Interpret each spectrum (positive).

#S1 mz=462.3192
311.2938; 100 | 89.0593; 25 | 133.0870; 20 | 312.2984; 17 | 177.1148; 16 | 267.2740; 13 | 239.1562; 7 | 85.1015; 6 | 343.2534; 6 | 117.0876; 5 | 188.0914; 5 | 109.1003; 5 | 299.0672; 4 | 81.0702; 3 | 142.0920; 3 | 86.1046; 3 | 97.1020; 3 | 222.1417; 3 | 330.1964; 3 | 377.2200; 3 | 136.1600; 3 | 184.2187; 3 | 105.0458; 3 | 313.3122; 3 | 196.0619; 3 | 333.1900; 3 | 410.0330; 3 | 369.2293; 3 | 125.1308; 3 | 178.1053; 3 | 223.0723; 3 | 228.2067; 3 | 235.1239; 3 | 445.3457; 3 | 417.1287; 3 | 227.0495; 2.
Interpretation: Tentative composition C27H44NO5+. This scan alone may not settle the call. (p = 0.79). Eluted at 7.9 min.
Structure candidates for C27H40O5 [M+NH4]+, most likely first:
- CC1CCC2(OC1)OC1CC3C4CCC5CC(O)CCC5(C)C4C(=O)C(=O)C3(C)C1C2C (0.10)
- CC1COC2(OC3CC4C5CCC6CC(O)CCC6(C)C5CC(=O)C4(C)C3C2C)C(=O)C1 (0.07)
- Nummularogenin, CC1CCC2(OC1)OC1CC3C4CCC5CC(O)C(=O)CC5(C)C4CC(=O)C3(C)C1C2C (0.03)
- something else (0.80)

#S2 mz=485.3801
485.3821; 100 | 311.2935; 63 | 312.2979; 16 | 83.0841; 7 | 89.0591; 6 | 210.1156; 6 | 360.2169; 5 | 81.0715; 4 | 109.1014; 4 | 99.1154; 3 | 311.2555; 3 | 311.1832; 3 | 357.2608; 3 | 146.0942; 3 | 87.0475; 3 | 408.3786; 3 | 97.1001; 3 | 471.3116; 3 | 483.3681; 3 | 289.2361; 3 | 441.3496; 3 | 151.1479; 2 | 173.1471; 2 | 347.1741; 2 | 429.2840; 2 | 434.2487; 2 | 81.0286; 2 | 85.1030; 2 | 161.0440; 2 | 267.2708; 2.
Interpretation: Tentative composition C28H53O6+. This scan alone may not settle the call. (p = 0.71). Eluted at 7.9 min.
Structure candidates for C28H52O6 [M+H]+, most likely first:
- C=C(C)C(=O)OCCOCCOCCOC(=O)CCCCCCCCCCCCCCCCC (0.17)
- something else (0.83)

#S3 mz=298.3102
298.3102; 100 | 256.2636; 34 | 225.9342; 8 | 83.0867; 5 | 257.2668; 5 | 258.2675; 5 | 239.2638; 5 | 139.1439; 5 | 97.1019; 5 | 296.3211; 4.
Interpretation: Mass differences fit C3H6 to 256.2636. Ion C19H40NO+, likely [M+H]+ of C19H39NO; structure open. This scan alone may not settle the call. (p = 0.83). Eluted at 7.9 min.
Structure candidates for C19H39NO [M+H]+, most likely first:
- Hexadecanoic acid propylamide, CCCCCCCCCCCCCCCC(=O)NCCC (0.18)
- Palmitoylisopropylamide, CCCCCCCCCCCCCCCC(=O)NC(C)C (0.03)
- something else (0.79)

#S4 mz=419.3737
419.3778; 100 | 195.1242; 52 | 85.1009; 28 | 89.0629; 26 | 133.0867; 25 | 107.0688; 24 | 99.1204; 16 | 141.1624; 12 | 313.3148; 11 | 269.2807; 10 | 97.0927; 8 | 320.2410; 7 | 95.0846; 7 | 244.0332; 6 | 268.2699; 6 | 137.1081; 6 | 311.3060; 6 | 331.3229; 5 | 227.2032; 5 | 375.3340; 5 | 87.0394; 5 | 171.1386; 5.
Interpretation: Low-mass fragments fit 171.1386 C10H19O2+, 95.0846 C7H11+, 85.1009 C6H13+. No confident formula. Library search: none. Eluted at 7.9 min.

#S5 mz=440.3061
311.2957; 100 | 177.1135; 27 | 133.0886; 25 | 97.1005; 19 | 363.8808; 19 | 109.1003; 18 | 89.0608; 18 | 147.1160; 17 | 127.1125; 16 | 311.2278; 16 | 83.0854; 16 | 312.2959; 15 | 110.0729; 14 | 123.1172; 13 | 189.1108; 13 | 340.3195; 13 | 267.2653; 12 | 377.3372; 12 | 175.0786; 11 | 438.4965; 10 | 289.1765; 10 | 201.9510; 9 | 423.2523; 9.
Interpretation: Low-mass fragments fit 147.1160 C11H15+, 109.1003 C8H13+, 97.1005 C7H13+. No confident formula. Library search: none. Eluted at 7.9 min.

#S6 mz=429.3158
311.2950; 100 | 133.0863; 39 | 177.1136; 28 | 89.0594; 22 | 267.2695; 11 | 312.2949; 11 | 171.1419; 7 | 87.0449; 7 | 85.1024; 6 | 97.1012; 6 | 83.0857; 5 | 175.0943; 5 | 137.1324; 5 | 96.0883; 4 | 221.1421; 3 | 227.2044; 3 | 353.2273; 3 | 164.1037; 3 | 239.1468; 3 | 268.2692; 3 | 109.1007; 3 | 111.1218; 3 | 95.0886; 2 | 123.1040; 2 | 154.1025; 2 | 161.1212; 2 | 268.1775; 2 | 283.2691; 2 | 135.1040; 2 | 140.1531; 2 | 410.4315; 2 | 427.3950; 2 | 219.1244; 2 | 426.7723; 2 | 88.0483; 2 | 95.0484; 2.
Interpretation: Low-mass fragments fit 97.1012 C7H13+, 89.0594 C4H9O2+, 83.0857 C6H11+. Commonly read as 89.0594 (polyethylene glycol unit), though other structures fit. No confident formula. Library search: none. Eluted at 7.9 min.

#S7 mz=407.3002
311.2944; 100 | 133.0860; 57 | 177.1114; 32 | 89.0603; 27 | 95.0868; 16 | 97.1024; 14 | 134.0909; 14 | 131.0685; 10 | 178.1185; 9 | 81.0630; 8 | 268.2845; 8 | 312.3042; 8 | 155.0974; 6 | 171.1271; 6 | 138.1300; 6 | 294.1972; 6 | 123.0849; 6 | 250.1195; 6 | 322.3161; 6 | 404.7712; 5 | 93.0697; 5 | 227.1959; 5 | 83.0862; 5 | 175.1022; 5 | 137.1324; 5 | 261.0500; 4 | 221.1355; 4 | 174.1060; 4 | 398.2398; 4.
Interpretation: Ion C21H43O7+, likely [M+H]+ of C21H42O7; structure open. (p = 0.73). Eluted at 7.9 min.

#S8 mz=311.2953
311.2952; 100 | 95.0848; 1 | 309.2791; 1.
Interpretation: Ion C20H39O2+, likely [M+H]+ of C20H38O2; structure open. This scan alone may not settle the call. (p = 0.76). Eluted at 8.0 min.
Structure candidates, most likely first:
- oleyl acetate, CCCCCCCCC=CCCCCCCCCOC(C)=O as [M+H]+ (0.35)
- Vaccenyl acetate, CCCCCCC=CCCCCCCCCCCOC(C)=O as [M+H]+ (0.06)
- Glycol stearate, CCCCCCCCCCCCCCCCCC(=O)OCCO as [M+H-H2O]+ (0.06)
- 4,5-dimethyltetradecyl 2-methylprop-2-enoate, C=C(C)C(=O)OCCCC(C)C(C)CCCCCCCCC as [M+H]+ (0.04)
- Prostanoic acid, CCCCCCCCC1CCCC1CCCCCCC(=O)O as [M+H]+ (0.03)
- something else (0.46)

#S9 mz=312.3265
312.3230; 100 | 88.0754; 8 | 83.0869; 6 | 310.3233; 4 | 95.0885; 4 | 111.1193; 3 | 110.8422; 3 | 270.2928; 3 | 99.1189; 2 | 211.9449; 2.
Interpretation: Tentative composition C20H42NO+. Eluted at 8.0 min.

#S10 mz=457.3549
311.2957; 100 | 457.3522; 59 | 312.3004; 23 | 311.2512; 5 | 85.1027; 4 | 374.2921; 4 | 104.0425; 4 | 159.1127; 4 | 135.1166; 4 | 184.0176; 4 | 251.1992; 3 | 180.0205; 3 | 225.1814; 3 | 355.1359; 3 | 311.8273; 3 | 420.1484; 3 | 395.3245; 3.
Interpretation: Mass differences fit C6H10O4 to 311.2957. Tentative composition C26H49O6+. (p = 0.54). Eluted at 8.0 min.
Structure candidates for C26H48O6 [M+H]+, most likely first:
- 6-(2-octadecanoyloxyethoxy)-6-oxohexanoic acid, CCCCCCCCCCCCCCCCCC(=O)OCCOC(=O)CCCCC(=O)O (0.40)
- something else (0.60)

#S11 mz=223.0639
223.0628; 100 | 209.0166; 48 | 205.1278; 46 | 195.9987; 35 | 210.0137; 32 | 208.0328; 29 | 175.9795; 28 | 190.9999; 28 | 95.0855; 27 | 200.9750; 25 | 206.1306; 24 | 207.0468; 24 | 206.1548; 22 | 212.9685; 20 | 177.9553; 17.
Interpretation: Tentative composition C9H19S3+. This scan alone may not settle the call. Some main peaks are unassigned, so the spectrum may be mixed. Eluted at 8.1 min.

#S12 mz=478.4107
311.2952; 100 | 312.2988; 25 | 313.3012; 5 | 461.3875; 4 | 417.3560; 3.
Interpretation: Composition C26H56NO6+; not identified further. Some main peaks are unassigned, so the spectrum may be mixed. Eluted at 8.1 min.

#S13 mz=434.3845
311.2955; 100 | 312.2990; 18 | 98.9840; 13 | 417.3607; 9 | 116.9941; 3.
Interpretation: Composition C24H52NO5+; not identified further. Some main peaks are unassigned, so the spectrum may be mixed. Eluted at 8.1 min.

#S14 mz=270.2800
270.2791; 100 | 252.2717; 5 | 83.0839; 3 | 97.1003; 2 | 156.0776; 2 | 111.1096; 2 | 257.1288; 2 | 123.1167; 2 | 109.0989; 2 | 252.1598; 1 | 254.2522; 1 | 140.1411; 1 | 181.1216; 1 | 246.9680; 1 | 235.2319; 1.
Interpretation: Fragments: 123.1167 C9H15+, 97.1003 C7H13+. Tentative composition C17H36NO+. Eluted at 8.2 min.

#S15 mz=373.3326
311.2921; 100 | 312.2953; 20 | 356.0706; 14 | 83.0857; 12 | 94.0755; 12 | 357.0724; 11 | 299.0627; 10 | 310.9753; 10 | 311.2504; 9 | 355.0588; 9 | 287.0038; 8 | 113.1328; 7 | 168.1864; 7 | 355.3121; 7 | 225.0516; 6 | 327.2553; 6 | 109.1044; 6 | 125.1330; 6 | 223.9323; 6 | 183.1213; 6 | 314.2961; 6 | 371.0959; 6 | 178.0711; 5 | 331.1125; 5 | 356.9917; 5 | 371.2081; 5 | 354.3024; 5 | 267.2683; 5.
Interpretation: Assigned ions: 311.2921 C20H39O2+, 113.1328 C8H17+, 83.0857 C6H11+. Tentative composition C22H45O4+. (p = 0.58). Eluted at 8.2 min.
Structure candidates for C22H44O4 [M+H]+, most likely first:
- 2-(2-hydroxyethoxy)ethyl octadecanoate, CCCCCCCCCCCCCCCCCC(=O)OCCOCCO (0.38)
- 2-(2-hydroxyethoxy)ethyl 16-methylheptadecanoate, CC(C)CCCCCCCCCCCCCCC(=O)OCCOCCO (0.08)
- something else (0.54)

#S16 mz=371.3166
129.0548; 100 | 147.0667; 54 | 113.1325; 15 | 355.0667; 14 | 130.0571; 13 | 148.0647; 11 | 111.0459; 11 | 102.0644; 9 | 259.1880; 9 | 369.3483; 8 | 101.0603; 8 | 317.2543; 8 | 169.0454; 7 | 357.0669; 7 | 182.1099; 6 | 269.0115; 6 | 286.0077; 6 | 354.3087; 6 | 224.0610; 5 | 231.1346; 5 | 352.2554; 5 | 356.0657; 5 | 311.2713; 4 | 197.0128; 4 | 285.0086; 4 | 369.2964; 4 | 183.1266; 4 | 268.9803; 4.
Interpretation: Composition C22H43O4+; not identified further. This scan alone may not settle the call. (p = 0.96). Eluted at 8.3 min.

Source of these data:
Organism or sample type: Homo sapiens
Instrument: maXis
Study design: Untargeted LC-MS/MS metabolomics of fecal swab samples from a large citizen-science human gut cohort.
Clinical group: healthy
Material: feces
Extract: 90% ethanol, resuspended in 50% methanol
Study: AmericanGut3K dataset
